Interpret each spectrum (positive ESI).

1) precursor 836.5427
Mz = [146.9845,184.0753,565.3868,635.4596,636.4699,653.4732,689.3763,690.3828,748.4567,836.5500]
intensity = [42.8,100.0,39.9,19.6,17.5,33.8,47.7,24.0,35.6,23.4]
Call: Probably PC 38:7;O2, C46H78NO10P, as [M+H]+. Elutes at 477 s.
Peaks: 146.9845 C4H4O4P+ | 184.0753 C5H15NO4P+ | 565.3868 C29H58O8P+ | 653.4732 C41H66O4P+ | 748.4567 C41H67NO9P+ loss of C5H12O | 836.5500 C46H79NO10P+ (precursor)

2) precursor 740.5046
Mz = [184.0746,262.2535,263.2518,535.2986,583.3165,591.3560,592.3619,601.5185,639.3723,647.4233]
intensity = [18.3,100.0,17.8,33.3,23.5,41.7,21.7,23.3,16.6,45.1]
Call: Unassigned. Elutes at 546 s.

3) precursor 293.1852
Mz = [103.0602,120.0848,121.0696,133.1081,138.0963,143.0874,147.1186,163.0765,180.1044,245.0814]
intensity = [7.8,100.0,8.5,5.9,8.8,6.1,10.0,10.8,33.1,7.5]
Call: C16H25N2O3+; most likely C16H24N2O3 as [M+H]+. No structure assigned. Some main peaks are unassigned, so the spectrum may be mixed. Elutes at 204 s.

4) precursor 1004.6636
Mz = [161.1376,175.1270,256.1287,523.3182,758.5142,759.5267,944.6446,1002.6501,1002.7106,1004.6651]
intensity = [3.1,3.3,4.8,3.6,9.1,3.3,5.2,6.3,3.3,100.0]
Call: Unassigned. Elutes at 425 s.

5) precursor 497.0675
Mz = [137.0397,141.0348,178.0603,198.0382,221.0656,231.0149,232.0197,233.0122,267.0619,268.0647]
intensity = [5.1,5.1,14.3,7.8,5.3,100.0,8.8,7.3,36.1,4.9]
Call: Candidate ion formulas, none certain: C20H21N2O9S2+ (89% of fragment height). Elutes at 238 s.

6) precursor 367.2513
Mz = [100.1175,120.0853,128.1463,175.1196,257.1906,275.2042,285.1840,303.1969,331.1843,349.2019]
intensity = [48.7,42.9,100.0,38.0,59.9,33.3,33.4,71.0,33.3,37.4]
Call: No confident match or formula. Elutes at 232 s.

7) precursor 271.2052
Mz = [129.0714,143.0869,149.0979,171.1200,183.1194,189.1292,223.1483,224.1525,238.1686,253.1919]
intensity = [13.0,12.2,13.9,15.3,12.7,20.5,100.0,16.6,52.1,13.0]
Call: Small ions: 149.0979 C10H13O+, 143.0869 C11H11+, 129.0714 C10H9+. Elutes at 307 s.

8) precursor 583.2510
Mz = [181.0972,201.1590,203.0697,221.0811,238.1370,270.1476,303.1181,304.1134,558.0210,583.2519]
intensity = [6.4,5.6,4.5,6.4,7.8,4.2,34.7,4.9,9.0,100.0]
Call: Ion formula C30H40NaO10+; adduct and structure open. This scan alone may not settle the call. Elutes at 316 s.
Peaks: 203.0697 C10H12NaO3+ | 238.1370 C17H18O+• | 270.1476 C14H22O5+• | 303.1181 C24H15+ | 583.2519 C30H40NaO10+ (precursor)

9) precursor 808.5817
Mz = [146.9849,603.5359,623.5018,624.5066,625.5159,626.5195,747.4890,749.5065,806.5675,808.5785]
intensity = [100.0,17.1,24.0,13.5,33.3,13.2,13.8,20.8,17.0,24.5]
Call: Best ion formula, uncertain: C44H84NNaO8P+. Elutes at 734 s.
Peaks: 146.9849 C4H4O4P+ | 808.5785 C44H84NNaO8P+ (precursor)

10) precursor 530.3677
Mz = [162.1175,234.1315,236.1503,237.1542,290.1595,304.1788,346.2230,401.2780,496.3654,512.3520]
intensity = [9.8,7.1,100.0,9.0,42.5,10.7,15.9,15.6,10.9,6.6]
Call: Best ion formula, uncertain: C28H52NO8+. Elutes at 308 s.
Peaks: 236.1503 C10H22NO5+ | 290.1595 C13H24NO6+ | 304.1788 C14H26NO6+ | 346.2230 C17H32NO6+

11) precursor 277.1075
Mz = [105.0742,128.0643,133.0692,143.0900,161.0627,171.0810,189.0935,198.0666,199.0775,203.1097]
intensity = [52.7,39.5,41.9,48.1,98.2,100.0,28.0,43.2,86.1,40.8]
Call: C15H17O5+; most likely C15H16O5 as [M+H]+. No structure assigned. Some main peaks are unassigned, so the spectrum may be mixed. Elutes at 261 s.

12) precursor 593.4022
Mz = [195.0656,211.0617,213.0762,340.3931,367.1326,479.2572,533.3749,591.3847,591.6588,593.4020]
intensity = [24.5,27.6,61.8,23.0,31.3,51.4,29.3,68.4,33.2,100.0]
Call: Ion formula C32H58NaO8+; adduct and structure open. This scan alone may not settle the call. Elutes at 521 s.

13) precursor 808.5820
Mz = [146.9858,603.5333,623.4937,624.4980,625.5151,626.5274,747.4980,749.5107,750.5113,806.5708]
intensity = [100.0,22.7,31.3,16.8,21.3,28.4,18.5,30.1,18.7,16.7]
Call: Best ion formula, uncertain: C44H84NNaO8P+. Elutes at 668 s.
Peaks: 146.9858 C4H4O4P+ | 749.5107 C41H75NaO8P+ loss of C3H9N | 750.5113 C40H74NNaO8P+ loss of C4H10

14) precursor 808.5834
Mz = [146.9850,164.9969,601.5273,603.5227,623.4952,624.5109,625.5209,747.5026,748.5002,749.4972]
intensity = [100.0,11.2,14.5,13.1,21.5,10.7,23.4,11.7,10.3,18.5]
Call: Best ion formula, uncertain: C44H84NNaO8P+. Elutes at 702 s.
Peaks: 146.9850 C4H4O4P+

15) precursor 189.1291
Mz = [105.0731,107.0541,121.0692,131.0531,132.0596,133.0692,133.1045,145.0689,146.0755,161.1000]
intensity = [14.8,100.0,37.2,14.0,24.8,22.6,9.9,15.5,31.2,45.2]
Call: Candidate ion formulas, none certain: C10H21OS+ (62% of fragment height). Mass differences fit C2H4 to 161.1000. Elutes at 314 s.

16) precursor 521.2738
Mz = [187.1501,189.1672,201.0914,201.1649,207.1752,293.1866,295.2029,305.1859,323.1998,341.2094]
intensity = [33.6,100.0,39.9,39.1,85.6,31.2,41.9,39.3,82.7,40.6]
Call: Not annotated. Elutes at 291 s.

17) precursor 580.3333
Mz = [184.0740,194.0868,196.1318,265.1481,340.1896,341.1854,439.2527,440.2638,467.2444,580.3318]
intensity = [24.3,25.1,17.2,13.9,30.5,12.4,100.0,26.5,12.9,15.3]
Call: Likely Destruxin E2, CC(C)C1NC(=O)C2CCCN2C(=O)C(CC2CO2)OC(=O)CCNC(=O)C(C)N(C)C(=O)C(C(C)C)N(C)C1=O or a close isomer (C28H45N5O8, [M+H]+). Elutes at 244 s.
Peaks: 184.0740 C9H12O4+• | 196.1318 C9H16N4O+• | 265.1481 C18H19NO+• | 340.1896 C16H26N3O5+ | 440.2638 C23H38NO7+ | 580.3318 C28H46N5O8+ (precursor)
Ranked candidates for C28H45N5O8 [M+H]+: 48% Destruxin E2, CC(C)C1NC(=O)C2CCCN2C(=O)C(CC2CO2)OC(=O)CCNC(=O)C(C)N(C)C(=O)C(C(C)C)N(C)C1=O | 52% other

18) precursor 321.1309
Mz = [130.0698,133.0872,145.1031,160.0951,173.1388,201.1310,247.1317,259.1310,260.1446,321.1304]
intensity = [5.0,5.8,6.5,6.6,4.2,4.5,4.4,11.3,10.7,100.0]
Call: Best ion formula, uncertain: C15H22NaO6+. Another ion of the same compound would help confirm this. Elutes at 189 s.

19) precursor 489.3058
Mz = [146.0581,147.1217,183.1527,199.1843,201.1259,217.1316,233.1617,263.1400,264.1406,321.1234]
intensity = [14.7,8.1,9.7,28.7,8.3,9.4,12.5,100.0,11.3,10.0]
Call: Best ion formula, uncertain: C26H41N4O5+. Elutes at 223 s.
Peaks: 217.1316 C8H17N4O3+ | 233.1617 C9H21N4O3+ | 263.1400 C14H19N2O3+

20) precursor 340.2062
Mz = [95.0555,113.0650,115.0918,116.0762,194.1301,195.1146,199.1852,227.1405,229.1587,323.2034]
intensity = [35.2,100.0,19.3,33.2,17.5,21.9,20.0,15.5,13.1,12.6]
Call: Not annotated. Elutes at 164 s.

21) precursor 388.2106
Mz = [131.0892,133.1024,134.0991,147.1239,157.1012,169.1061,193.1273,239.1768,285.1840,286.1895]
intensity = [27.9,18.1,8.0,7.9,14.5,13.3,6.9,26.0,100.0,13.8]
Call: Ion formula C22H30NO5+; adduct and structure open. Elutes at 275 s.

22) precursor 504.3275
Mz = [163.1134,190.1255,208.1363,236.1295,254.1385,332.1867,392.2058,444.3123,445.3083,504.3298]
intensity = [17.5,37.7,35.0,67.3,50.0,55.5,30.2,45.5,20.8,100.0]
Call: Best ion formula, uncertain: C27H47NNaO6+. Elutes at 456 s.
Peaks: 163.1134 C11H15O+ | 236.1295 C13H18NO3+ | 332.1867 C17H27NNaO4+ | 392.2058 C19H31NNaO6+ | 504.3298 C27H47NNaO6+ (precursor)

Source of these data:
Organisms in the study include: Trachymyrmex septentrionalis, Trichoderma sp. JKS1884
MS platform: maXis
Run details: extract: dichloromethane:methanol 2:1; time: day 4; material: fungus garden; treatment: Trichoderma sp. JKS1884
Data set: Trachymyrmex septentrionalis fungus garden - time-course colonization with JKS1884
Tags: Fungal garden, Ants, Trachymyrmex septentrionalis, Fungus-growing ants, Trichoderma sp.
